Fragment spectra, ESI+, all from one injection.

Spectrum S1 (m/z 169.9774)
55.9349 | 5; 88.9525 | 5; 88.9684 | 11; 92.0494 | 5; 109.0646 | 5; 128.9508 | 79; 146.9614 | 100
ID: Reads as inorganic or metal-containing ion. It comes off at 306 s.

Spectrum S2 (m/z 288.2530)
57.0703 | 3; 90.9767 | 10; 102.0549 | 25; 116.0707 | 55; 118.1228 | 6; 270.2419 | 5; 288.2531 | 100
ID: Likely 2-(dodecylamino)-3-hydroxybutanoic acid, CCCCCCCCCCCCNC(C(=O)O)C(C)O or a close isomer (C16H33NO3, [M+H]+). Class: Carboxylic acids and derivatives. It comes off at 307 s.
Fragment ions: m/z 57.0703 C4H9+; m/z 102.0549 C4H8NO2+; m/z 116.0707 C5H10NO2+; m/z 118.1228 C6H16NO+; m/z 270.2419 C16H32NO2+ loss of H2O; m/z 288.2531 C16H34NO3+ precursor
Chance of each structure for C16H33NO3 [M+H]+: 2-(dodecylamino)-3-hydroxybutanoic acid, CCCCCCCCCCCCNC(C(=O)O)C(C)O, p=0.35; 3-[2-hydroxydodecyl(methyl)amino]propanoic acid, CCCCCCCCCCC(O)CN(C)CCC(=O)O, p=0.06; other, p=0.59

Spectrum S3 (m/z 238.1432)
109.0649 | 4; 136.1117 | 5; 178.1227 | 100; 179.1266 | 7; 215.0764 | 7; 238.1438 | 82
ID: Likely formula C13H19NO3 ([M+H]+, ion C13H20NO3+). It comes off at 280 s.
Fragment ions: m/z 109.0649 C7H9O+; m/z 136.1117 C9H14N+; m/z 178.1227 C11H16NO+ loss of C2H4O2; m/z 238.1438 C13H20NO3+ precursor

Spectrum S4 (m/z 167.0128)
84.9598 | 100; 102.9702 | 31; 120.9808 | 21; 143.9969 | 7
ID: Reads as inorganic or metal-containing ion. It comes off at 266 s.

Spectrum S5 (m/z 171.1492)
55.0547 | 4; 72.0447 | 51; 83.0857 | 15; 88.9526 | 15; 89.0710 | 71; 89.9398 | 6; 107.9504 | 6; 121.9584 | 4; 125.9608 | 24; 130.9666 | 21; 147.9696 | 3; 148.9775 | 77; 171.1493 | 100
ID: Tentative composition C9H19N2O+. It comes off at 292 s.
Fragment ions: m/z 55.0547 C4H7+; m/z 72.0447 C3H6NO+ loss of C6H13N; m/z 83.0857 C6H11+ loss of C3H8N2O; m/z 89.0710 C3H9N2O+ loss of C6H10; m/z 171.1493 C9H19N2O+ precursor

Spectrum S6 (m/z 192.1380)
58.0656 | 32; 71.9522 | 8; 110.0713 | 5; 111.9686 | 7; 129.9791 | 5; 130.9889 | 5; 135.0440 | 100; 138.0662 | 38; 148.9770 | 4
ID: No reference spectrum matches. Formula: undetermined. It comes off at 320 s.

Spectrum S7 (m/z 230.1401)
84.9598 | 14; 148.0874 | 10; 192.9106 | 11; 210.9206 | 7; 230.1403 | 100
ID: Reads as inorganic or metal-containing ion. A better scan would help confirm this. It comes off at 267 s.

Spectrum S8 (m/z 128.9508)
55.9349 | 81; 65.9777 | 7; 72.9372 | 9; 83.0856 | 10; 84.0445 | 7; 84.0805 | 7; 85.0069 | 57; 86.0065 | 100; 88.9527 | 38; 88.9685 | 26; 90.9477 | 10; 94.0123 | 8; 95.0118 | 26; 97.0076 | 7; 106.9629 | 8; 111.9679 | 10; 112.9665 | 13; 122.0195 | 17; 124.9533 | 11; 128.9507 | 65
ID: Reads as inorganic or metal-containing ion. It comes off at 299 s.

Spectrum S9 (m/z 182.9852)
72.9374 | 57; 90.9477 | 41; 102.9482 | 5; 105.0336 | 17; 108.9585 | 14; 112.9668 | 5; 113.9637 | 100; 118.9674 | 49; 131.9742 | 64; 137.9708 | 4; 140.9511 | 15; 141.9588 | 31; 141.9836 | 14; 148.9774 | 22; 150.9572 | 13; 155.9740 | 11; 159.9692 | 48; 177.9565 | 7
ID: Reads as inorganic or metal-containing ion. It comes off at 325 s.

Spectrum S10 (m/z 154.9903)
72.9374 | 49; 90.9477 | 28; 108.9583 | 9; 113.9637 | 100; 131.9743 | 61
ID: Reads as inorganic or metal-containing ion. It comes off at 315 s.

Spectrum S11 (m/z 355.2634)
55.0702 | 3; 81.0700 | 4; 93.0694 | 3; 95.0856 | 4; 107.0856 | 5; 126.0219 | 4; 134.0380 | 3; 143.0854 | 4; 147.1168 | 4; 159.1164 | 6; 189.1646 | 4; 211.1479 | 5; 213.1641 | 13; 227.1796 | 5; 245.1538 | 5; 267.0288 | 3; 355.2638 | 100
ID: Likely formula C24H38O4 ([M+H-2H2O]+, ion C24H35O2+). Class: Steroids and steroid derivatives. It comes off at 298 s.
Fragment ions: m/z 81.0700 C6H9+; m/z 93.0694 C7H9+; m/z 95.0856 C7H11+; m/z 107.0856 C8H11+; m/z 143.0854 C11H11+; m/z 147.1168 C11H15+; m/z 159.1164 C12H15+; m/z 189.1646 C14H21+; m/z 211.1479 C16H19+; m/z 213.1641 C16H21+; m/z 227.1796 C17H23+; m/z 245.1538 C16H21O2+; m/z 355.2638 C24H35O2+ precursor
Chance of each structure for C24H38O4 [M+H-2H2O]+: Apocholic acid, CC(CCC(=O)O)C1CCC2=C3CCC4CC(O)CCC4(C)C3CC(O)C21C, p=0.30; CC(CCC(=O)O)C1CCC2C3C(O)CC4CCC=CC4(C)C3CC(O)C12C, p=0.06; other, p=0.64

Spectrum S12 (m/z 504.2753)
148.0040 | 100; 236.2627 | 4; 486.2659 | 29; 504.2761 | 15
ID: Tentative composition C26H43NNaO5S+. It comes off at 304 s.
Fragment ions: m/z 148.0040 C2H7NNaO3S+; m/z 486.2659 C26H41NNaO4S+ loss of H2O; m/z 504.2761 C26H43NNaO5S+ precursor
Chance of each structure for C26H43NO5S [M+Na]+: CC(CCC(=O)NCCS(=O)(=O)O)C1CCC2C3CC=C4CC(O)CCC4(C)C3CCC12C, p=0.17; CC(CCC(=O)NCCS(=O)(=O)O)C1CCC2C3CCC4C=CCCC4(C)C3CC(O)C12C (in silico), p=0.03; CC(CCC(=O)NCCS(=O)(=O)O)C1CCC2C3CCC4CCCCC4(C)C3CC(=O)C12C (in silico), p=0.03; other, p=0.77

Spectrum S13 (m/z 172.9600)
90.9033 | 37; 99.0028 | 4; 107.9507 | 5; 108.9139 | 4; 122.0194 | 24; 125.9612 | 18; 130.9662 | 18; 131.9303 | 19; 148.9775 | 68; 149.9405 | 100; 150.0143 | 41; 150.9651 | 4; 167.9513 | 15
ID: Reads as inorganic or metal-containing ion. It comes off at 309 s.

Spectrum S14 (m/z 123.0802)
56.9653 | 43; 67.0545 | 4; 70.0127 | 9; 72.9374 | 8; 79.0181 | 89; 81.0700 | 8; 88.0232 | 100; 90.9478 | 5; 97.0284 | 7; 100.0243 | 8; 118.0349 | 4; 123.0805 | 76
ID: Likely formula C8H10O ([M+H]+, ion C8H11O+). It comes off at 284 s.

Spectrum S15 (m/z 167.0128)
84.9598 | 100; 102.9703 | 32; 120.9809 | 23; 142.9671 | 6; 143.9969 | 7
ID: Reads as inorganic or metal-containing ion. It comes off at 300 s.

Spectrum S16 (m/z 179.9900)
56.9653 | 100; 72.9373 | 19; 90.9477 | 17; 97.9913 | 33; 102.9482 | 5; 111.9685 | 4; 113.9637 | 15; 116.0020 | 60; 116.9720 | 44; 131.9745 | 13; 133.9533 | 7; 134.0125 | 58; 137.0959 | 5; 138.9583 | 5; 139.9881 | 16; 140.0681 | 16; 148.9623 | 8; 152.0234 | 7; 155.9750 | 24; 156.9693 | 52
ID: Reads as inorganic or metal-containing ion. It comes off at 312 s.

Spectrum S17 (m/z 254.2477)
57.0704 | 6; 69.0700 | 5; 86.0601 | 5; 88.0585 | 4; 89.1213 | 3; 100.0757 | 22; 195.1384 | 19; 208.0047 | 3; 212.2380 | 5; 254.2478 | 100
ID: Likely formula C16H31NO ([M+H]+, ion C16H32NO+). It comes off at 306 s.
Fragment ions: m/z 57.0704 C4H9+; m/z 69.0700 C5H9+; m/z 86.0601 C4H8NO+; m/z 100.0757 C5H10NO+; m/z 212.2380 C14H30N+ loss of C2H2O; m/z 254.2478 C16H32NO+ precursor
Chance of each structure: N-tetradec-1-enylacetamide, CCCCCCCCCCCCC=CNC(C)=O as [M+H]+, p=0.40; N-(3-hydroxytetradecan-2-yl)acetamide, CCCCCCCCCCCC(O)C(C)NC(C)=O as [M+H-H2O]+, p=0.03; other, p=0.57

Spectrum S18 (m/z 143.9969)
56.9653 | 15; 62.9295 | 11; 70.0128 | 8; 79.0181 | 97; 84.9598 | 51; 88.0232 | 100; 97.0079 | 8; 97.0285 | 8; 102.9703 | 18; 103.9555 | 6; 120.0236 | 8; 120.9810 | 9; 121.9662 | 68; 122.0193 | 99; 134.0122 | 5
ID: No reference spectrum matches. Formula: undetermined. It comes off at 306 s.

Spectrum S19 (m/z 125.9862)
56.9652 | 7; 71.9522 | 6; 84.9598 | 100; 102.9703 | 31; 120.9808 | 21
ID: Likely calcium adduct ion: CaC3H4NO2+. It comes off at 320 s.

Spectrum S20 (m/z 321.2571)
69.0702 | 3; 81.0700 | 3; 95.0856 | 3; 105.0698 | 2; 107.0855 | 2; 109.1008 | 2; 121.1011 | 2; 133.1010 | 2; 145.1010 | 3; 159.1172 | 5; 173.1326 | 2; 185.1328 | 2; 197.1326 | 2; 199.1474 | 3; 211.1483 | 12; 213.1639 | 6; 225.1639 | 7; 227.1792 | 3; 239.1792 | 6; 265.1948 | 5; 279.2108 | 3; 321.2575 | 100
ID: Tentative composition C24H33+. It comes off at 273 s.
Fragment ions: m/z 69.0702 C5H9+; m/z 81.0700 C6H9+; m/z 95.0856 C7H11+; m/z 105.0698 C8H9+; m/z 107.0855 C8H11+; m/z 109.1008 C8H13+; m/z 121.1011 C9H13+; m/z 133.1010 C10H13+; m/z 145.1010 C11H13+; m/z 159.1172 C12H15+; m/z 173.1326 C13H17+; m/z 185.1328 C14H17+; m/z 197.1326 C15H17+; m/z 199.1474 C15H19+; m/z 211.1483 C16H19+; m/z 213.1639 C16H21+; m/z 225.1639 C17H21+ loss of C7H12; m/z 227.1792 C17H23+ loss of C7H10; m/z 239.1792 C18H23+ loss of C6H10; m/z 265.1948 C20H25+ loss of C4H8; m/z 279.2108 C21H27+ loss of C3H6; m/z 321.2575 C24H33+ precursor
Chance of each structure for C24H36O2 [M+H-2H2O]+: CC12CCC(O)CC1=CC(O)C1C2CCC2(C)C(C3=CCCC3)CCC12, p=0.22; CC12CCC(C3=CCCC3)CC1=CC(O)C1C2CCC2(C)C(O)CCC12, p=0.08; other, p=0.70

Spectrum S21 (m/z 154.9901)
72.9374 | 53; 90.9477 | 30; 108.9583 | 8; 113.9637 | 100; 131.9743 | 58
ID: Reads as inorganic or metal-containing ion. It comes off at 285 s.

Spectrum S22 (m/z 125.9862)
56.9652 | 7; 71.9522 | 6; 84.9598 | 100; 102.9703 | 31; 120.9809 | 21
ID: Likely calcium adduct ion: CaC3H4NO2+. It comes off at 290 s.

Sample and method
MS platform: Q Exactive
Run type: standard
Method: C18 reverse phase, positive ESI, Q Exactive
Project: ONR Primary Bile acids
